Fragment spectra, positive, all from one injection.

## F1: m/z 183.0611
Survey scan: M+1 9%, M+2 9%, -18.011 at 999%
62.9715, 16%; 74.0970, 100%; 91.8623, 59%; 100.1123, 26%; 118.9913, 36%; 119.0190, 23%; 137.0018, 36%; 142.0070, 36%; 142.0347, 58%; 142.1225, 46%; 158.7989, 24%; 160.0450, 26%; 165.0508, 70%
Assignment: Losses from the precursor: H2O to 165.0508. No formula scored well. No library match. Retention 1.0 min. CE 35.

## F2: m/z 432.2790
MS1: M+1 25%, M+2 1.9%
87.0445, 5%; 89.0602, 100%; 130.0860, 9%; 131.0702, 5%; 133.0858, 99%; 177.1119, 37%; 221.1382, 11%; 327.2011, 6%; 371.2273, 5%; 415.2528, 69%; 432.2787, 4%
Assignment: [M+NH4]+ of C18H38O10, probably Nonaethylene glycol, OCCOCCOCCOCCOCCOCCOCCOCCOCCO. Likely class: Organooxygen compounds. (p = 0.87). Retention 1.0 min. CE 35.
Possible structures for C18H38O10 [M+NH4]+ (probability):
- Nonaethylene glycol, OCCOCCOCCOCCOCCOCCOCCOCCOCCO 0.87
- not listed 0.13
Peak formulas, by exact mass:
- 87.0445 = C4H7O2+
- 89.0602 = C4H9O2+
- 131.0702 = C6H11O3+
- 133.0858 = C6H13O3+
- 177.1119 = C8H17O4+
- 221.1382 = C10H21O5+
- 327.2011 = C14H31O8+ (loss of C4H11NO2)
- 371.2273 = C16H35O9+ (loss of C2H7NO)
- 415.2528 = C18H39O10+ (loss of NH3)
- 432.2787 = C18H42NO10+ (precursor)

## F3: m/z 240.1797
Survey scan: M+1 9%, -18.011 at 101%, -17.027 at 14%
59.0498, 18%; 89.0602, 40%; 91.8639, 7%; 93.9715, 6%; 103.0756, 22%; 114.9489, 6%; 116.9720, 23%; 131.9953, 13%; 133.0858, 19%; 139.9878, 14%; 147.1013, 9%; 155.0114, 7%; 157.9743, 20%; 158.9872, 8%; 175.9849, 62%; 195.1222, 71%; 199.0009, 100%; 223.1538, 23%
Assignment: Likely formula C10H22O5 ([M+NH4]+, ion C10H26NO5+). Some main peaks are unassigned, so the spectrum may be mixed. Retention 0.1 min. CE 35.

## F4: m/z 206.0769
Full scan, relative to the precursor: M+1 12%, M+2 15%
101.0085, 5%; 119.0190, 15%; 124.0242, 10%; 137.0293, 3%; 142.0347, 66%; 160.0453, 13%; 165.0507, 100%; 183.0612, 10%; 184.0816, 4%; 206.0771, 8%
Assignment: Probably not a sample metabolite as such: magnesium adduct ion, MgC8H12N3O2+. (p = 0.76). Retention 0.1 min. CE 35.

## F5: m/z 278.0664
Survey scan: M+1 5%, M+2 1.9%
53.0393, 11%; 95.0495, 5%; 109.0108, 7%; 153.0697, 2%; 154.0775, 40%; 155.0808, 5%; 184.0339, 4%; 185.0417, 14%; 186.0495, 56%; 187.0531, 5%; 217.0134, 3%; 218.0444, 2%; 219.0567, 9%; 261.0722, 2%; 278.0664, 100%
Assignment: By mass alone: 95.0495 C6H7O+, 53.0393 C4H5+. Formula candidates: C14H16NOS2+ (score 0.09, explains 71%). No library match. Retention 1.0 min. CE 35.

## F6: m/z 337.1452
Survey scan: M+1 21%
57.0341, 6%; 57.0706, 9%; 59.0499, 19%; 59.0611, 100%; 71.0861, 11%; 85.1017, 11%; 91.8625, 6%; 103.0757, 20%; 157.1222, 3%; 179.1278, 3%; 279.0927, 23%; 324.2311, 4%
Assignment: By mass alone: 85.1017 C6H13+, 71.0861 C5H11+, 59.0611 C2H7N2+, 59.0499 C3H7O+, 57.0706 C4H9+, 57.0341 C3H5O+. No formula scored well. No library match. Retention 0.4 min. CE 35.

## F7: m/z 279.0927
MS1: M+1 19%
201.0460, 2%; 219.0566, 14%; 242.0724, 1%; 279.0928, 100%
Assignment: Ion formula probably C18H16OP+. Retention 0.5 min. CE 35.

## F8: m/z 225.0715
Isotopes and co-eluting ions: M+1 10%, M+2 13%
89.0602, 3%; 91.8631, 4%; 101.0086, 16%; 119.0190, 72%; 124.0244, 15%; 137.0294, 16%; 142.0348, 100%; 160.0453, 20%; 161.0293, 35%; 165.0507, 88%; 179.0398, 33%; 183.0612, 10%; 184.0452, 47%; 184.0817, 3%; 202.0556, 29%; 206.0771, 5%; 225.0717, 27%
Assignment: Losses from the precursor: C2H2O to 183.0612, C2H4O2 to 165.0507. No formula scored well. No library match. Retention 0.4 min. CE 35.

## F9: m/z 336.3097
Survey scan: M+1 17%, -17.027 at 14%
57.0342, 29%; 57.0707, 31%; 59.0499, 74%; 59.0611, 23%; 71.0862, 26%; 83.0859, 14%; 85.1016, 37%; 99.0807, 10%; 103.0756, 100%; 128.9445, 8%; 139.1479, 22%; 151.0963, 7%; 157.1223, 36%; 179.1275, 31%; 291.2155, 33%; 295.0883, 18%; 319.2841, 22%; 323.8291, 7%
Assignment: Likely formula C18H38O4 ([M+NH4]+, ion C18H42NO4+). (p = 0.89). Retention 0.1 min. CE 35.
Peak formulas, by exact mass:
- 57.0342 = C3H5O+
- 57.0707 = C4H9+
- 59.0499 = C3H7O+
- 71.0862 = C5H11+
- 83.0859 = C6H11+
- 85.1016 = C6H13+
- 99.0807 = C6H11O+
- 103.0756 = C5H11O2+
- 139.1479 = C10H19+ (loss of C8H23NO4)
- 151.0963 = C6H15O4+ (loss of C12H27N)
- 157.1223 = C9H17O2+ (loss of C9H25NO2)
- 179.1275 = C8H19O4+ (loss of C10H23N)
- 319.2841 = C18H39O4+ (loss of NH3)

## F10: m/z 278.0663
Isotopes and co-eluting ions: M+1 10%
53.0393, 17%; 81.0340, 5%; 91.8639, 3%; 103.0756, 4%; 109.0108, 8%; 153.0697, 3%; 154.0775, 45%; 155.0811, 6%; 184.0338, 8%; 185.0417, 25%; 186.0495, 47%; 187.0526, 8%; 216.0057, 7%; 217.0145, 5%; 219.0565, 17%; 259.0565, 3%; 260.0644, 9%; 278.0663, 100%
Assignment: By mass alone: 81.0340 C5H5O+, 53.0393 C4H5+. Formula candidates: C14H16NOS2+ (score 0.08, explains 64%). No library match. Retention 0.2 min. CE 35.

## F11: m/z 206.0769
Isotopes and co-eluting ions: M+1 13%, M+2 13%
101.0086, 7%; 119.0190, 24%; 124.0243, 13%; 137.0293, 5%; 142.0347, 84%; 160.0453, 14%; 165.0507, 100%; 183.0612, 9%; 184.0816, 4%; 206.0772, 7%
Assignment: Probably not a sample metabolite as such: magnesium adduct ion, MgC8H12N3O2+. (p = 0.76). Retention 1.0 min. CE 35.

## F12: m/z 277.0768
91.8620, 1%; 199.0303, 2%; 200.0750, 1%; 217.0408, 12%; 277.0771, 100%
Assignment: Ion formula probably C18H14OP+. Another ion of the same compound would help confirm this. The spectrum may be mixed. Retention 0.4 min. CE 35.

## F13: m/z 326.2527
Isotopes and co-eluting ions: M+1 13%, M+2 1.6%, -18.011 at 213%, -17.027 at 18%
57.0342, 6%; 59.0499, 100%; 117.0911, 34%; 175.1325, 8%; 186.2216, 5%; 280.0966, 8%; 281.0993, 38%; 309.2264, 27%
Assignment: [M+NH4]+ of C15H32O6; probably PPG (5), CC(O)COC(C)COC(C)COC(C)COC(C)CO or a near isomer. Likely class: Organooxygen compounds. (p = 0.85). Retention 1.0 min. CE 35.
Possible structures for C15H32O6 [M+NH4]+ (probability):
- PPG (5), CC(O)COC(C)COC(C)COC(C)COC(C)CO 0.34
- OCCCOCCCOCCCOCCCOCCCO 0.09
- CC(O)COCC(C)OC(C)COCC(C)OC(C)CO 0.03
- not listed 0.54
Peak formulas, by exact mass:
- 57.0342 = C3H5O+
- 59.0499 = C3H7O+
- 117.0911 = C6H13O2+
- 175.1325 = C9H19O3+ (loss of C6H17NO3)
- 186.2216 = C12H28N+ (loss of C3H8O6)
- 309.2264 = C15H33O6+ (loss of NH3)

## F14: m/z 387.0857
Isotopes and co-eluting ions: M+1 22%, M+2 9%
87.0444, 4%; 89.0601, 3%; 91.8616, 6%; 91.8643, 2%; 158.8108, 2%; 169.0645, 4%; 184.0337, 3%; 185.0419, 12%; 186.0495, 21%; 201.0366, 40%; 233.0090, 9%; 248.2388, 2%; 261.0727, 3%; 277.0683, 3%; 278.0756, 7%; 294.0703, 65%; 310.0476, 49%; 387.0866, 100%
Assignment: Ion formula probably C24H19OS2+. Likely class: Benzene and substituted derivatives. (p = 0.88). Retention 0.8 min. CE 35.
Peak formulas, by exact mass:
- 169.0645 = C12H9O+
- 185.0419 = C12H9S+
- 186.0495 = C12H10S+•
- 201.0366 = C12H9OS+ (loss of C12H10S)
- 233.0090 = C12H9OS2+ (loss of C12H10)
- 261.0727 = C18H13S+ (loss of C6H6OS)
- 277.0683 = C18H13OS+ (loss of C6H6S)
- 278.0756 = C18H14OS+•
- 310.0476 = C18H14OS2+•
- 387.0866 = C24H19OS2+ (precursor)

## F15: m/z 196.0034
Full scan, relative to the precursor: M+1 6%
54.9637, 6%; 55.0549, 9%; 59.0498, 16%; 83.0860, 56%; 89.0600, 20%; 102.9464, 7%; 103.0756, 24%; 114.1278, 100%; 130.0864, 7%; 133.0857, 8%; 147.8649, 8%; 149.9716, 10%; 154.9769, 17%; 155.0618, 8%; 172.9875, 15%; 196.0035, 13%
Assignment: Reads as inorganic or metal-containing ion. A better scan would help confirm this. (p = 0.78). Retention 0.3 min. CE 35.

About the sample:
Mass spectrometer: Thermo Q Exactive Orbitrap
Study design: Retinal metabolite changes in transgenic Xenopus laevis after optic nerve crush injury, compared with sham surgery and uninjured contralateral controls. Retinas were sampled 12 and 27 days after injury, with pooled retinas per sample.
This injection: run type: blank
Title: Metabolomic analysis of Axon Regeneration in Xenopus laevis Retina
